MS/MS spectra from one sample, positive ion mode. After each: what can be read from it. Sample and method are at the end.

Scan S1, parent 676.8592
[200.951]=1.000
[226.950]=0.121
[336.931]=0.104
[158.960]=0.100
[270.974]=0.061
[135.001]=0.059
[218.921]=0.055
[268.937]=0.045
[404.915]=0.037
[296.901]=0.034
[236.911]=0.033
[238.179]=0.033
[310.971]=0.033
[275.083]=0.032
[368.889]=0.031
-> Reads as inorganic or metal-containing ion. Estimated probability 0.80. Elutes at 8.9 min.

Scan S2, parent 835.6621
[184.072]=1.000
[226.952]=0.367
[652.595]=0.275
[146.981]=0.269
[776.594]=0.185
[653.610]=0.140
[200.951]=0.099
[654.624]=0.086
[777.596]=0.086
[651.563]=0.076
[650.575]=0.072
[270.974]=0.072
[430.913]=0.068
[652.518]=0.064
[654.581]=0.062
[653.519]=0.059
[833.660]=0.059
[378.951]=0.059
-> Tentative composition C49H92N2O6P+. Estimated probability 0.56. Elutes at 8.4 min.
Peak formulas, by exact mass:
- m/z 776.594 C46H83NO6P+ (loss of C3H9N)
- m/z 654.581 C43H76NO3+
- m/z 184.072 C5H15NO4P+

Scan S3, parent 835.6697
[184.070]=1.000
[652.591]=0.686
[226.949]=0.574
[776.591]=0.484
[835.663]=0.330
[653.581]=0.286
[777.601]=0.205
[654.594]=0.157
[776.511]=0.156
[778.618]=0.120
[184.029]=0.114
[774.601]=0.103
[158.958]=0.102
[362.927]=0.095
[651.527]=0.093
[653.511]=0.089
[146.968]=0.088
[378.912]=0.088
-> Tentative composition C49H92N2O6P+. Elutes at 8.5 min.

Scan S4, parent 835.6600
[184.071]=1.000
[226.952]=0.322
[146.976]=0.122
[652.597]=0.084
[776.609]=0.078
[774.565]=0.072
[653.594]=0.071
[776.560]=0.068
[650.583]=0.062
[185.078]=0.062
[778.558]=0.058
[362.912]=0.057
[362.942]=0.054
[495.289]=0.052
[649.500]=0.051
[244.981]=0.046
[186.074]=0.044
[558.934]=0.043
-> Tentative composition C47H93N2NaO6P+. This scan alone may not settle the call. Estimated probability 0.75. Elutes at 8.3 min.
Peak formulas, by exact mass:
- m/z 649.500 C36H71N2NaO4P+

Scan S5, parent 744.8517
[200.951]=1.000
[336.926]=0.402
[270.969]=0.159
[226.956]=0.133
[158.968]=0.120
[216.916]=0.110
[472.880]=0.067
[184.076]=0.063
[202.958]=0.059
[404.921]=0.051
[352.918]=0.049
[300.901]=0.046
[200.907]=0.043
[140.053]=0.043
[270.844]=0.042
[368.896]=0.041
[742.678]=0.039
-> Probably not a sample metabolite as such: salt cluster ion, C8H13O22PNa11+. Estimated probability 0.62. Elutes at 9.1 min.

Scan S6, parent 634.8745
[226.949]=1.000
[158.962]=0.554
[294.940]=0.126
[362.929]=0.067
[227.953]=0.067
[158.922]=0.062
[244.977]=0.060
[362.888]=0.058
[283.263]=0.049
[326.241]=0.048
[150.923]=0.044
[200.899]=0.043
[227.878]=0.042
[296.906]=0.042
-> Reads as inorganic or metal-containing ion. Estimated probability 0.80. Elutes at 9.3 min.

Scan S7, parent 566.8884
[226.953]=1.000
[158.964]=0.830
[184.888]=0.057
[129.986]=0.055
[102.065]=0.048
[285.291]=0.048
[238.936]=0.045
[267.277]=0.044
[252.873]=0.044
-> Reads as inorganic or metal-containing ion. This scan alone may not settle the call. Estimated probability 0.78. Elutes at 9.2 min.

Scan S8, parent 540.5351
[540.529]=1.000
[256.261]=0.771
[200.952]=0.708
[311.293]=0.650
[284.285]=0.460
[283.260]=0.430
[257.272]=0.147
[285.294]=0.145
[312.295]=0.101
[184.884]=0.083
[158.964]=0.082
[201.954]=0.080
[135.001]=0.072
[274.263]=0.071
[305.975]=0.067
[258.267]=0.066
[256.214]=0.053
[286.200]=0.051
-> Tentative composition C34H70NO3+. This scan alone may not settle the call. Estimated probability 0.75. Elutes at 7.9 min.
Peak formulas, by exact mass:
- m/z 540.529 precursor
- m/z 311.293 C20H39O2+
- m/z 283.260 C18H35O2+
- m/z 256.261 C16H34NO+

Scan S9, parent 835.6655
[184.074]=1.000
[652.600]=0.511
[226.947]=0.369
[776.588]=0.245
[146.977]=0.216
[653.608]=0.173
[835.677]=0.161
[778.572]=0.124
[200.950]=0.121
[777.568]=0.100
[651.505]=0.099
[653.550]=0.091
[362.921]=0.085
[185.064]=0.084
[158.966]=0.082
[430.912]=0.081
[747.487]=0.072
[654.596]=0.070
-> Likely formula C49H91N2O6P ([M+H]+, ion C49H92N2O6P+). Likely class: Sphingolipids. Estimated probability 0.76. Elutes at 8.5 min.
Peak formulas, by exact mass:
- m/z 835.677 precursor
- m/z 776.588 C46H83NO6P+ (loss of C3H9N)
- m/z 652.600 C44H78NO2+
- m/z 651.505 C39H72O5P+

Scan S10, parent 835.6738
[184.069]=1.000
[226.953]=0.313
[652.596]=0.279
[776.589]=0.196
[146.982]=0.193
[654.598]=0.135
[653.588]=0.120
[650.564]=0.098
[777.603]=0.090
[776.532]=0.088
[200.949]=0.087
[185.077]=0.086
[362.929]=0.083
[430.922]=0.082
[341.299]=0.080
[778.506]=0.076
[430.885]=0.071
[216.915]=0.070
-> Tentative composition C49H92N2O6P+. This scan alone may not settle the call. Elutes at 8.4 min.

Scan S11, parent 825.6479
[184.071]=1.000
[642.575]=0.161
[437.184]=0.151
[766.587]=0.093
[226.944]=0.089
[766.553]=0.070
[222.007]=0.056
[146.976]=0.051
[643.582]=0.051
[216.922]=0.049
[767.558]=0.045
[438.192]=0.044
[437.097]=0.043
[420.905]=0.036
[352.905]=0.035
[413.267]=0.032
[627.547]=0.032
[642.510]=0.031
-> Tentative composition C47H90N2O7P+. Elutes at 8.2 min.

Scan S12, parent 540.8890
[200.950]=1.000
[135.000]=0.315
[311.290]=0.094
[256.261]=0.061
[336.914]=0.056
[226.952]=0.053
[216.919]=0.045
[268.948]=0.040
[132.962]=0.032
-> Reads as inorganic or metal-containing ion. Estimated probability 0.80. Elutes at 9.3 min.

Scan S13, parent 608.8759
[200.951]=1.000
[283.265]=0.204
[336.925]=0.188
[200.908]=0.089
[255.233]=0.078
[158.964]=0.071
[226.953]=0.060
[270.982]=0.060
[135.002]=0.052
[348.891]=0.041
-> Reads as inorganic or metal-containing ion. Estimated probability 0.80. Elutes at 8.4 min.

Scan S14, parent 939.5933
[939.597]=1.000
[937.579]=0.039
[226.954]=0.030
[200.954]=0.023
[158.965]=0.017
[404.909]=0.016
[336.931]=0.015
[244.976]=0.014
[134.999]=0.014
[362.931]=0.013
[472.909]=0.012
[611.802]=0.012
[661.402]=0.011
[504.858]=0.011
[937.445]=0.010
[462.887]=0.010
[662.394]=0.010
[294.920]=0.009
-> Tentative composition C49H89NaO13P+. This scan alone may not settle the call. Elutes at 8.6 min.

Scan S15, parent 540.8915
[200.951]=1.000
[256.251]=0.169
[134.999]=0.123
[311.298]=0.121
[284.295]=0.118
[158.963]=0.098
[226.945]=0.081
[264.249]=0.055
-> Reads as inorganic or metal-containing ion. Estimated probability 0.80. Elutes at 8.4 min.

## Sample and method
Acquired on: maXis
Sample metadata: run type: blank; method: positive mode LC-MS/MS, maXis
Title: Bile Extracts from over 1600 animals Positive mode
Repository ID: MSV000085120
